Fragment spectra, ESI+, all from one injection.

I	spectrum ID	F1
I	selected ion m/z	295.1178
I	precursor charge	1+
83.0862  0.30 (C6H11+)
96.0449  0.61
119.0857  0.28 (C9H11+ loss of C6H8O6)
133.1017  0.24 (C10H13+ loss of C5H6O6)
159.1169  0.30 (C12H15+ loss of C3H4O6)
161.0963  0.42 (C11H13O+ loss of C4H6O5)
175.1118  0.26 (C12H15O+ loss of C3H4O5)
178.1226  1.00
189.0907  0.39 (C12H13O2+ loss of C3H6O4)
195.1494  0.28
203.1061  0.40
231.1008  0.38
249.1095  0.27
277.1540  0.80
Annotation: The ion is C15H19O6+. Estimated probability 0.94. Retention time: 211 s.

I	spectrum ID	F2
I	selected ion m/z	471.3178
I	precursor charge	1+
74.0970  0.32 (C4H12N+)
100.0761  1.00 (C5H10NO+)
100.1124  0.23 (C6H14N+)
111.0443  0.14 (C6H7O2+)
114.0916  0.36 (C6H12NO+)
128.0707  0.17 (C6H10NO2+)
182.1541  0.26 (C11H20NO+)
196.1327  0.20 (C9H16N4O+•)
209.1652  0.14 (C12H21N2O+)
210.1491  0.88 (C12H20NO2+)
227.1756  0.10 (C12H23N2O2+)
228.1591  0.15
244.2015  0.11
337.2124  0.26 (C18H29N2O4+ loss of C5H14N2O2)
Annotation: Ion formula probably C23H43N4O6+. Estimated probability 0.64. Retention time: 212 s.

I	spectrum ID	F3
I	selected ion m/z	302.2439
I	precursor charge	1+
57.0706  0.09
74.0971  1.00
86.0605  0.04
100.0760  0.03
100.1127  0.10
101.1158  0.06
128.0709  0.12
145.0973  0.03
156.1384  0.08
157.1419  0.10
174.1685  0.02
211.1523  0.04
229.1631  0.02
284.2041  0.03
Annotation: Fragments with one fitting formula: 156.1384 C9H18NO+, 128.0709 C6H10NO2+, 100.1127 C6H14N+, 74.0971 C4H12N+. Candidate ion formulas, none certain: C15H32N3O3+ (score 0.47, explains 54%). Retention time: 222 s.

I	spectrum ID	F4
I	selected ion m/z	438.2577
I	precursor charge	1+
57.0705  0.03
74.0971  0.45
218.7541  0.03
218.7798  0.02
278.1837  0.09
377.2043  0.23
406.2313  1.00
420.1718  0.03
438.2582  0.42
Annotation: Mass differences fit CH4O to 406.2313. Fragments with one fitting formula: 74.0971 C4H12N+. Retention time: 223 s.

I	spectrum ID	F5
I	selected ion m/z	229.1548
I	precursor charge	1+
57.0706  0.13 (C4H9+ loss of C7H12N2O3)
100.0761  0.54 (C5H10NO+ loss of C6H11NO2)
111.0446  0.27 (C6H7O2+ loss of C5H14N2O)
114.0916  0.21 (C6H12NO+ loss of C5H9NO2)
128.0708  1.00 (C6H10NO2+ loss of C5H11NO)
128.1073  0.17 (C7H14NO+ loss of C4H7NO2)
145.1003  0.12
145.1342  0.13 (C7H17N2O+ loss of C4H4O2)
155.0855  0.15
173.0966  0.12
183.0799  0.12
183.1168  0.28
187.1121  0.11
201.0897  0.14
Annotation: Ion formula probably C11H21N2O3+. This scan alone may not settle the call. Estimated probability 0.89. Retention time: 223 s.
Chance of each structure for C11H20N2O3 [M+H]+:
  Oximoaspergillimide, CC(C)CC(=O)NC(=O)C(CC(C)C)=NO, p=26%
  something else, p=74%

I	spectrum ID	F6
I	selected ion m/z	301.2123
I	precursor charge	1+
86.0604  0.24 (C4H8NO+)
100.1124  0.95 (C6H14N+)
156.1387  1.00 (C9H18NO+ loss of C6H11NO3)
157.1009  0.22 (C12H13+ loss of C3H16N2O4)
171.1163  0.28
183.1167  0.23 (C14H15+ loss of CH14N2O4)
210.1491  0.30 (C12H20NO2+ loss of C3H9NO2)
211.1112  0.22
213.0913  0.23
218.2241  0.25
227.1062  0.37
255.1031  0.26
255.1380  0.42
283.2010  0.24
Annotation: Likely formula C15H28N2O4 ([M+H]+, ion C15H29N2O4+). Estimated probability 0.78. Retention time: 223 s.

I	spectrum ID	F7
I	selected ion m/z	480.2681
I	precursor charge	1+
57.0705  0.03 (C4H9+)
63.9940  0.02
74.0970  0.32 (C4H12N+)
119.0853  0.01 (C9H11+)
140.9324  0.01
267.1692  0.02 (C12H24N2NaO3+)
352.2210  0.11 (C16H31N3NaO4+ loss of C6H8O3)
366.2367  0.06 (C17H33N3NaO4+ loss of C5H6O3)
377.2041  0.03
395.2160  0.02 (C18H32N2NaO6+ loss of C4H7NO)
416.1407  0.02
462.1867  0.02
462.2541  0.03
480.2677  1.00 (C22H39N3NaO7+ (precursor))
Annotation: Ion formula probably C22H39N3NaO7+. This ion alone may not settle the call. Estimated probability 0.69. Retention time: 225 s.

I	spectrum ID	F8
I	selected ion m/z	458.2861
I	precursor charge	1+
57.0706  0.10 (C4H9+)
74.0971  1.00 (C4H12N+)
86.0606  0.52 (C4H8NO+)
100.0759  0.12 (C5H10NO+)
100.1126  0.15 (C6H14N+)
111.0442  0.07 (C6H7O2+)
128.0705  0.09 (C6H10NO2+)
150.0916  0.06 (C9H12NO+)
178.0859  0.07 (C10H12NO2+)
182.1538  0.24 (C11H20NO+)
210.1490  0.68 (C12H20NO2+)
228.1592  0.15 (C12H22NO3+)
245.1860  0.10 (C12H25N2O3+)
337.2138  0.15 (C18H29N2O4+ loss of C4H11NO3)
Annotation: Likely formula C22H39N3O7 ([M+H]+, ion C22H40N3O7+). This scan alone may not settle the call. Estimated probability 0.74. Retention time: 226 s.

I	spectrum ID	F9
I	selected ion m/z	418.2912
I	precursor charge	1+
74.0971  0.25 (C4H12N+)
100.1125  0.08 (C6H14N+)
111.0444  0.04
114.0917  1.00 (C6H12NO+)
128.0707  0.05 (C6H10NO2+)
182.1545  0.09 (C11H20NO+)
210.1489  0.38 (C12H20NO2+)
218.9108  0.04
224.1284  0.04
228.1590  0.11
242.1387  0.12 (C12H20NO4+ loss of C8H20N2O2)
337.2114  0.10
355.2240  0.11 (C18H31N2O5+ loss of C2H9NO)
373.2335  0.16 (C18H33N2O6+ loss of C2H7N)
Annotation: Ion formula probably C20H40N3O6+. This ion alone may not settle the call. Estimated probability 0.81. Retention time: 231 s.

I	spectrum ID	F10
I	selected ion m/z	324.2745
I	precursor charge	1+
57.0707  0.08 (C4H9+)
59.0499  0.19 (C3H7O+)
74.0971  1.00
110.0607  0.18
147.0811  0.07
173.0962  0.06
180.1387  0.17
217.1220  0.08
218.0840  0.21
232.1013  0.08
260.1298  0.08
278.1072  0.08
278.1400  0.09
306.1355  0.22
Annotation: Ion formula probably C16H38NO5+. Estimated probability 0.57. Retention time: 231 s.

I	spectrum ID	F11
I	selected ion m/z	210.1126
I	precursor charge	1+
69.0706  0.11 (C5H9+ loss of C6H7NO3)
83.0861  0.10 (C6H11+ loss of C5H5NO3)
86.0606  0.20 (C4H8NO+ loss of C7H8O2)
96.0813  0.40 (C6H10N+ loss of C5H6O3)
98.0603  0.10 (C5H8NO+ loss of C6H8O2)
100.1123  0.13
114.0555  0.33 (C5H8NO2+ loss of C6H8O)
126.0551  0.12 (C6H8NO2+ loss of C5H8O)
126.0915  0.11 (C7H12NO+ loss of C4H4O2)
164.1070  0.10 (C10H14NO+ loss of CH2O2)
182.1179  0.16 (C10H16NO2+ loss of CO)
182.1541  1.00
192.1020  0.13 (C11H14NO2+ loss of H2O)
210.1133  0.31 (C11H16NO3+ (precursor))
Annotation: The ion is C11H16NO3+. May be an in-source fragment. Estimated probability 1.00. Retention time: 233 s.

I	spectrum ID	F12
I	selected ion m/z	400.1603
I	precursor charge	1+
74.0971  0.30
83.0863  0.05 (C6H11+)
100.0761  0.05
100.1125  0.25
111.0444  0.12 (C6H7O2+)
114.0919  0.04
128.0708  0.15
140.0707  0.07
182.1541  0.42 (C11H20NO+)
210.1489  1.00 (C12H20NO2+ loss of C6H6O7)
227.1754  0.04
228.1592  0.10 (C12H22NO3+ loss of C6H4O6)
255.1706  0.04
337.2123  0.11
Annotation: Ion formula probably C18H26NO9+. Estimated probability 0.51. Retention time: 234 s.

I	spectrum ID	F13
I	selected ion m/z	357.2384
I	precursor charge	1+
69.0705  0.03
74.0971  0.06 (C4H12N+)
81.0705  0.13 (C6H9+)
83.0498  0.03
96.0812  0.04
98.0969  0.22 (C6H12N+)
99.0809  0.07 (C6H11O+)
114.0917  1.00 (C6H12NO+)
116.1073  0.13 (C6H14NO+)
198.1490  0.41 (C11H20NO2+ loss of C7H13NO3)
214.1444  0.05 (C11H20NO3+ loss of C7H13NO2)
226.1438  0.44 (C12H20NO3+ loss of C6H13NO2)
242.1387  0.08 (C12H20NO4+ loss of C6H13NO)
357.2414  0.04 (C18H33N2O5+ (precursor))
Annotation: Likely formula C18H32N2O5 ([M+H]+, ion C18H33N2O5+). Class: Fatty Acyls. Estimated probability 0.86. Retention time: 237 s.
Chance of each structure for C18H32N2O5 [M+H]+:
  O=CCCCCCNC(=O)CCCCC(=O)NCCCCCC(=O)O (in silico), p=17%
  something else, p=83%

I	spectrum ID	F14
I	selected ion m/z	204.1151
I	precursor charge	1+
51.0277  0.01
57.0706  0.01
69.0705  0.47 (C5H9+ loss of C5H10ClNO)
100.0762  0.02 (C5H10NO+ loss of C5H9Cl)
103.0546  0.01
105.0469  0.11 (C5H10Cl+ loss of C5H9NO)
130.0658  0.01
148.0527  0.01
158.0718  0.02
158.1044  0.02
160.0872  0.09
168.1388  0.02 (C10H18NO+ loss of HCl)
176.1077  0.02
204.1155  1.00 (C10H19ClNO+ (precursor))
Annotation: Ion formula probably C10H19ClNO+. May be an in-source fragment. Estimated probability 0.81. Retention time: 242 s.

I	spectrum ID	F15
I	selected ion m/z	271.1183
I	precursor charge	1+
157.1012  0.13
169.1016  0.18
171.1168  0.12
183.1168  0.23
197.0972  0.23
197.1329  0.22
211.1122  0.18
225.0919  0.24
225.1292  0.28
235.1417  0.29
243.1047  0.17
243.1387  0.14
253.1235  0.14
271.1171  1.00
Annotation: Mass differences fit HCl to 235.1417. Retention time: 242 s.

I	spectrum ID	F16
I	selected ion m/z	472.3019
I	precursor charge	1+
57.0707  0.09 (C4H9+)
74.0970  1.00 (C4H12N+)
100.0761  0.65 (C5H10NO+)
100.1123  0.13 (C6H14N+)
103.0396  0.06 (C4H7O3+)
111.0448  0.05 (C6H7O2+)
114.0917  0.08 (C6H12NO+)
140.0709  0.05 (C7H10NO2+)
182.1549  0.17 (C11H20NO+)
209.1651  0.06 (C12H21N2O+)
210.1489  0.52 (C12H20NO2+)
218.9844  0.12
228.1604  0.17 (C12H22NO3+)
337.2123  0.17 (C18H29N2O4+ loss of C5H13NO3)
Annotation: Likely formula C23H41N3O7 ([M+H]+, ion C23H42N3O7+). Class: Carboxylic acids and derivatives. Estimated probability 0.83. Retention time: 242 s.

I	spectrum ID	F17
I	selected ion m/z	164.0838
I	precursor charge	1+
55.0550  0.10 (C4H7+ loss of C3H8ClNO)
60.0451  0.47 (C2H6NO+ loss of C5H9Cl)
69.0705  0.51 (C5H9+ loss of C2H6ClNO)
72.0450  0.12 (C3H6NO+ loss of C4H9Cl)
83.0861  0.06 (C6H11+ loss of CH4ClNO)
86.0969  0.17 (C5H12N+ loss of C2H3ClO)
100.0943  0.13
100.1126  0.21 (C6H14N+ loss of CHClO)
105.0466  0.03 (C5H10Cl+ loss of C2H5NO)
122.0731  0.03 (C5H13ClN+ loss of C2H2O)
128.1071  0.04 (C7H14NO+ loss of HCl)
136.0756  0.15
140.9823  0.07
164.0837  1.00 (C7H15ClNO+ (precursor))
Annotation: Likely formula C7H14ClNO ([M+H]+, ion C7H15ClNO+). Estimated probability 0.78. Retention time: 243 s.
Chance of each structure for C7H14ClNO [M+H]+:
  N-(5-chloropentyl)acetamide, CC(=O)NCCCCCCl, p=47%
  something else, p=53%

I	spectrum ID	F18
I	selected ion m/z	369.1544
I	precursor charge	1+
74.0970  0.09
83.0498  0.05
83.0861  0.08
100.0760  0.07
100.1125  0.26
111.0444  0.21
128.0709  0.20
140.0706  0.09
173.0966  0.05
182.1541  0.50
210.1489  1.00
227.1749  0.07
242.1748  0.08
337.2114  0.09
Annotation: Ion formula probably C18H25O8+. This scan alone may not settle the call. Some main peaks are unassigned, so the spectrum may be mixed. Retention time: 246 s.

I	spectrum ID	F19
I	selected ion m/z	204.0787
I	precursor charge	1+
69.0705  0.60 (C5H9+ loss of C4H6ClNO2)
72.0450  0.15 (C3H6NO+ loss of C6H9ClO)
82.0295  0.04 (C4H4NO+ loss of C5H11ClO)
84.0451  0.05 (C4H6NO+ loss of C5H9ClO)
100.0397  1.00 (C4H6NO2+ loss of C5H9Cl)
105.0470  0.03
112.0397  0.07 (C5H6NO2+ loss of C4H9Cl)
158.0722  0.02
160.0874  0.06
176.0845  0.09 (C8H15ClNO+ loss of CO)
176.1079  0.03
204.0792  0.72 (C9H15ClNO2+ (precursor))
Annotation: Ion formula probably C9H15ClNO2+. Estimated probability 0.64. Retention time: 248 s.
Chance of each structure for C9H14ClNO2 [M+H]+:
  1-(5-chloropentyl)pyrrolidine-2,5-dione, O=C1CCC(=O)N1CCCCCCl, p=37%
  something else, p=63%

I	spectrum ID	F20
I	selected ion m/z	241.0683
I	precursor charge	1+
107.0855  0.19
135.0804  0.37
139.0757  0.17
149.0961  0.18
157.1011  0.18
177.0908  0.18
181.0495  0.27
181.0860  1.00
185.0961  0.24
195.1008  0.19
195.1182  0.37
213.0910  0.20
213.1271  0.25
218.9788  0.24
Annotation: The ion is C9H14NaO6+. This scan alone may not settle the call. Some main peaks are unassigned, so the spectrum may be mixed. Retention time: 248 s.

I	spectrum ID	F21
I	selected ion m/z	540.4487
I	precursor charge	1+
74.0971  0.49 (C4H12N+)
83.0860  0.07 (C6H11+)
88.1126  0.07 (C5H14N+)
100.1125  0.73 (C6H14N+)
170.1540  0.27 (C10H20NO+)
182.1536  0.08 (C11H20NO+)
198.1492  0.33 (C11H20NO2+)
209.1653  0.25 (C12H21N2O+)
210.1495  0.23 (C12H20NO2+)
227.1759  0.07 (C12H23N2O2+)
314.2808  0.12 (C17H36N3O2+)
343.3075  0.15 (C18H39N4O2+ loss of C11H19NO2)
522.4362  0.06
540.4481  1.00 (C29H58N5O4+ (precursor))
Annotation: Likely formula C29H57N5O4 ([M+H]+, ion C29H58N5O4+). This scan alone may not settle the call. Estimated probability 0.88. Retention time: 261 s.

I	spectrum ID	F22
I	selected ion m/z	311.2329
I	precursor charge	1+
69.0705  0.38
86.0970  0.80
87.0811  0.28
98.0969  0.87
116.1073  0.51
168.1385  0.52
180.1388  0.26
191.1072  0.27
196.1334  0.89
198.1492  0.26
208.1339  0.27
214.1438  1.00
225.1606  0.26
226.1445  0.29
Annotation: Candidate ion formulas, none certain: C17H31N2O3+ (score 0.70, explains 88%). If C17H31N2O3+: fragments: 226.1445 C12H20NO3+, 225.1606 C12H21N2O2+, 214.1438 C11H20NO3+, 208.1339 C12H18NO2+, 198.1492 C11H20NO2+, 196.1334 C11H18NO2+, 180.1388 C11H18NO+, 168.1385 C10H18NO+, 116.1073 C6H14NO+, 98.0969 C6H12N+, 87.0811 C5H11O+, 86.0970 C5H12N+, 69.0705 C5H9+. Retention time: 267 s.

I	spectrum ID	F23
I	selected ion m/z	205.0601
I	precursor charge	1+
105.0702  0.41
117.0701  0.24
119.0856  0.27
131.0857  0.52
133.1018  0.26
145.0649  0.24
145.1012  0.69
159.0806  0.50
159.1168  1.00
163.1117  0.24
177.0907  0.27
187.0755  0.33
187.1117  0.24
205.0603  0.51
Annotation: Ion formula probably C6H15NaO4P+. This ion alone may not settle the call. Some main peaks are unassigned, so the spectrum may be mixed. Retention time: 269 s.

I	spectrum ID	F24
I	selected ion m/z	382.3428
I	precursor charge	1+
57.0705  0.07 (C4H9+)
74.0970  0.61 (C4H12N+)
88.1123  0.06 (C5H14N+)
100.1125  0.23 (C6H14N+)
168.1747  0.28 (C11H22N+)
170.1539  0.23 (C10H20NO+)
198.1492  0.21 (C11H20NO2+ loss of C11H24N2)
209.1653  0.05 (C12H21N2O+ loss of C10H23NO)
227.1751  0.03 (C12H23N2O2+ loss of C10H21N)
231.1365  0.03
301.1447  0.03
314.2797  0.05
347.1505  0.03
382.3427  1.00 (C22H44N3O2+ (precursor))
Annotation: Likely formula C22H43N3O2 ([M+H]+, ion C22H44N3O2+). Estimated probability 0.73. Retention time: 269 s.

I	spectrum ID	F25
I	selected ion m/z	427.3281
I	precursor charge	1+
57.0705  0.10 (C4H9+)
74.0971  1.00 (C4H12N+)
75.1003  0.14
83.0497  0.09 (C5H7O+)
95.0497  0.09 (C6H7O+)
145.1014  0.10 (C11H13+)
156.1382  0.13 (C9H18NO+)
157.1007  0.09 (C12H13+)
161.0956  0.09
173.0967  0.10 (C12H13O+)
184.1328  0.18
210.1489  0.27 (C12H20NO2+)
215.1057  0.09
257.1172  0.10
Annotation: Likely formula C22H42N4O4 ([M+H]+, ion C22H43N4O4+). This scan alone may not settle the call. Estimated probability 0.90. Retention time: 272 s.

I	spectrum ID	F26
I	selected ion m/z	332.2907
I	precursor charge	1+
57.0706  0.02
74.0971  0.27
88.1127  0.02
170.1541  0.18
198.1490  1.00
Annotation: Fragments with one fitting formula: 170.1541 C10H20NO+, 74.0971 C4H12N+. Retention time: 278 s.

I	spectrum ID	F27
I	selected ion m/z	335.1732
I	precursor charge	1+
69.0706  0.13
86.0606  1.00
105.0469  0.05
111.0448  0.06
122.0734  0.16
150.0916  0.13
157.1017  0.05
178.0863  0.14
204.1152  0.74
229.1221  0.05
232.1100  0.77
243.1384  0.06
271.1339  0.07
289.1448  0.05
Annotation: Likely calcium adduct ion: CaC12H29N3O5+. Estimated probability 0.53. Retention time: 278 s.

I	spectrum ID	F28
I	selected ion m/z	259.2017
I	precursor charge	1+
88.1126  0.05 (C5H14N+ loss of C8H13NO3)
143.0857  0.07
157.1012  0.09
159.1171  0.04 (C12H15+ loss of CH12N2O3)
170.1541  0.48 (C10H20NO+ loss of C3H7NO2)
171.1166  0.08
185.0962  0.06
185.1330  0.06
198.1490  1.00 (C11H20NO2+ loss of C2H7NO)
199.1120  0.06
213.0920  0.06
213.1272  0.09
217.7701  0.04
241.1223  0.04
Annotation: Ion formula probably C13H27N2O3+. Estimated probability 0.72. Retention time: 279 s.

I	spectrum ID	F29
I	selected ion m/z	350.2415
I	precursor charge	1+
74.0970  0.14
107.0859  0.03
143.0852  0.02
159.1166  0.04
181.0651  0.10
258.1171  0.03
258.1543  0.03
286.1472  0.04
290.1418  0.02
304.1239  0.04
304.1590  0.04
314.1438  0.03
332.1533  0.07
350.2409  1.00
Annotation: The ion is C17H33N3NaO3+. This ion alone may not settle the call. Retention time: 280 s.

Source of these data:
Source given for the study: environmental samples
Acquired on: Q Exactive HF
Preparation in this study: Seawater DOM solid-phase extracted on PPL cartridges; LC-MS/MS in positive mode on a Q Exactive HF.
Run details: setting: incubation experiment E1; extract: PPL solid-phase extraction; method: LC-MS/MS positive mode, Q Exactive HF; material: seawater dissolved organic matter
Data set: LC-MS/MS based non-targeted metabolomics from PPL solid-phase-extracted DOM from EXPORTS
